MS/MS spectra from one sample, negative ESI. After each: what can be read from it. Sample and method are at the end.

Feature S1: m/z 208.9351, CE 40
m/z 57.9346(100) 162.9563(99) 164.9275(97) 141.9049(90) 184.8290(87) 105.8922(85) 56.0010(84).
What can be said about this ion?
Reads as inorganic or metal-containing ion. Confidence 0.65. Retention 14.5 min.

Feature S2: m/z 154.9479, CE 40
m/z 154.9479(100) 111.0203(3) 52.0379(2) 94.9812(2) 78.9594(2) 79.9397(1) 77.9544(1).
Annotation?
Reads as inorganic or metal-containing ion. Confidence 0.65. Retention 14.4 min.

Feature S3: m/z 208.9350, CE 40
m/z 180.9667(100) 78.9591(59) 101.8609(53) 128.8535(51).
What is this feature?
Reads as inorganic or metal-containing ion. Confidence 0.65. Retention 14.8 min.

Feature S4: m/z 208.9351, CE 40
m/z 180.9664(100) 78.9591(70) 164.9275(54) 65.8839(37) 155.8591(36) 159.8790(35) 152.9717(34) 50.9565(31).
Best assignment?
Reads as inorganic or metal-containing ion. Confidence 0.65. Retention 14.3 min.

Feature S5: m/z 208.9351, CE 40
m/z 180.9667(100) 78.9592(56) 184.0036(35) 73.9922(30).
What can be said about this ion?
Reads as inorganic or metal-containing ion. Confidence 0.65. Retention 14.9 min.

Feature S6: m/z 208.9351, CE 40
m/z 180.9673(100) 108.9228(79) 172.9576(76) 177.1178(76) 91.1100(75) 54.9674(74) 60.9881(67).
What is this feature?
Reads as inorganic or metal-containing ion. Confidence 0.65. Retention 14.7 min.

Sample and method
Organism: Homo sapiens
Instrument: Thermo Q Exactive HF-X Orbitrap
Treatment: beta-glucan plus physiologic carbon sources
Material: monocytes (cultured cells)
Method: reversed phase C18, negative mode
Sample: chromatography: Reversed phase; ACQUITY UPLC BEH C18 (100 x 2.1mm,1.7um); sample source: Cultured cells
Project: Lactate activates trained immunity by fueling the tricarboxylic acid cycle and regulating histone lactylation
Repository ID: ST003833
